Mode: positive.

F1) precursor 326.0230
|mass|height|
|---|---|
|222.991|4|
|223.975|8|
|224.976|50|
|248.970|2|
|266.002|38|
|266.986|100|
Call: Likely inorganic or metal-containing ion. Confidence 0.80. RT = 76.8 min

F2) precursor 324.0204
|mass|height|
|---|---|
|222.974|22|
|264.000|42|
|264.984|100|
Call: Mass differences fit C2H4O2 to 264.000. Formula candidates: C10H14NO7S2+ (score 0.29, explains 100%). RT = 77.0 min

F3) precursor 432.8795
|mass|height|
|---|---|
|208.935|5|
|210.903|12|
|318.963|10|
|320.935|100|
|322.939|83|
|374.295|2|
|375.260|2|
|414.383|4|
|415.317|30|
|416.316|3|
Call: Likely inorganic or metal-containing ion. A better scan would help confirm this. Confidence 0.78. RT = 77.0 min

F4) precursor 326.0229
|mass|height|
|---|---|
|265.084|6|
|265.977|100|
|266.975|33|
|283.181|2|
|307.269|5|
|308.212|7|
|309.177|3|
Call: Likely inorganic or metal-containing ion. Confidence 0.80. RT = 77.9 min

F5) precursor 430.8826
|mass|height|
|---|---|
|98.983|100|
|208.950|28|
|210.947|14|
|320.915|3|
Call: Likely inorganic or metal-containing ion. Confidence 0.80. RT = 79.6 min

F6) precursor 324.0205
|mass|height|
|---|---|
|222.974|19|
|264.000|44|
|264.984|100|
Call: Likely inorganic or metal-containing ion. A better scan would help confirm this. Confidence 0.77. RT = 78.0 min

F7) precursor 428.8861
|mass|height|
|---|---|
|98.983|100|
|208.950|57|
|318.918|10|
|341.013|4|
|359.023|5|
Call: Likely inorganic or metal-containing ion. Confidence 0.80. RT = 78.5 min

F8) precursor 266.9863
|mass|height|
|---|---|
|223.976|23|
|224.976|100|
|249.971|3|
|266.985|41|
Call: Likely inorganic or metal-containing ion. Confidence 0.80. RT = 78.8 min

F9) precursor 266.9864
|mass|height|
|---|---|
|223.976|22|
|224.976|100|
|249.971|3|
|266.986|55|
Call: Likely inorganic or metal-containing ion. Confidence 0.80. RT = 77.8 min

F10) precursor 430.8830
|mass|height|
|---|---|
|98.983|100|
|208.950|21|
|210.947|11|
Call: Likely inorganic or metal-containing ion. Confidence 0.80. RT = 77.5 min

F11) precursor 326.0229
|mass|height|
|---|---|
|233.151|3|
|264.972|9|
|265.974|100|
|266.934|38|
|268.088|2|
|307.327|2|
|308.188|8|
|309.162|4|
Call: Likely inorganic or metal-containing ion. A better scan would help confirm this. Confidence 0.78. RT = 78.9 min

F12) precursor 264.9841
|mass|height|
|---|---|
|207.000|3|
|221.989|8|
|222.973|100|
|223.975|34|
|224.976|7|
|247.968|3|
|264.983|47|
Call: Likely inorganic or metal-containing ion. Confidence 0.80. RT = 77.8 min

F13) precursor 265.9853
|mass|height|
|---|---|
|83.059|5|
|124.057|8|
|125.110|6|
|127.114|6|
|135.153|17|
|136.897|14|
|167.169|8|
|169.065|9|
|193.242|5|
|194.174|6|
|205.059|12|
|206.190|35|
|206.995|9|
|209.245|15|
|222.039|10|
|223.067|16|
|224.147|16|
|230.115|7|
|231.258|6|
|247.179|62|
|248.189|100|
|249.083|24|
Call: Likely inorganic or metal-containing ion. A better scan would help confirm this. Confidence 0.78. RT = 76.7 min

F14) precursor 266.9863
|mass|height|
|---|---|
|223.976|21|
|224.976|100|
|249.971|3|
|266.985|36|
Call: Likely inorganic or metal-containing ion. Confidence 0.80. RT = 76.6 min

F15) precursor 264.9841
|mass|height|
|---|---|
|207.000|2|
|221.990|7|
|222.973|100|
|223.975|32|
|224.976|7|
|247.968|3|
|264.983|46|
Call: Likely inorganic or metal-containing ion. Confidence 0.80. RT = 78.8 min

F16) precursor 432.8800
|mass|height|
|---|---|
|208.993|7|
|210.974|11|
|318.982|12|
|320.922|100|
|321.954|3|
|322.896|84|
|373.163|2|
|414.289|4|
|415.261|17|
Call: Likely inorganic or metal-containing ion. A better scan would help confirm this. Confidence 0.76. RT = 79.1 min

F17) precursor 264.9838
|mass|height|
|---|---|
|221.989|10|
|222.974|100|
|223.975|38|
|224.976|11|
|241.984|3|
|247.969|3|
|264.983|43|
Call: Likely inorganic or metal-containing ion. Confidence 0.80. RT = 76.7 min

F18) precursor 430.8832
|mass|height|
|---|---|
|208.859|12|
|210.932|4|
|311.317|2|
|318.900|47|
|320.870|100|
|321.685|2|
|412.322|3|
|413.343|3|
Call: Likely inorganic or metal-containing ion. Confidence 0.80. RT = 78.6 min

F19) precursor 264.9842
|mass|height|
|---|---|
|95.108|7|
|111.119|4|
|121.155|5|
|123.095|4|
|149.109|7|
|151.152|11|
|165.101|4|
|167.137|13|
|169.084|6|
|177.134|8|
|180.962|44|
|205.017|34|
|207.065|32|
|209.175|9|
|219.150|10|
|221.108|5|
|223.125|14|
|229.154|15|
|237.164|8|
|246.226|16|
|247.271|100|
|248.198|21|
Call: Likely inorganic or metal-containing ion. A better scan would help confirm this. Confidence 0.78. RT = 79.9 min

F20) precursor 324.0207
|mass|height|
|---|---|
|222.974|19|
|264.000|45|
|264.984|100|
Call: Mass differences fit C2H4O2 to 264.000. Formula candidates: C10H14NO7S2+ (score 0.31, explains 100%). RT = 79.0 min

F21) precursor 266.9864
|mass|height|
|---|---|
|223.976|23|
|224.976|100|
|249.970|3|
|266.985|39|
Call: Likely inorganic or metal-containing ion. Confidence 0.80. RT = 79.9 min

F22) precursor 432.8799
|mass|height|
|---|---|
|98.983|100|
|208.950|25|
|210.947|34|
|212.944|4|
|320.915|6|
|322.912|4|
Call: Likely inorganic or metal-containing ion. Confidence 0.80. RT = 78.0 min

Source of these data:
Organism or sample type: Homo sapiens
Mass spectrometer: LTQ Orbitrap Velos
Extract: MPLEx chloroform/methanol, organic phase (lipids)
Strain: Calu-3
Time: 0 h
Material: cultured lung cells, lipid extract
Treatment: pandemic H1N1 influenza virus (Cal04)
Method: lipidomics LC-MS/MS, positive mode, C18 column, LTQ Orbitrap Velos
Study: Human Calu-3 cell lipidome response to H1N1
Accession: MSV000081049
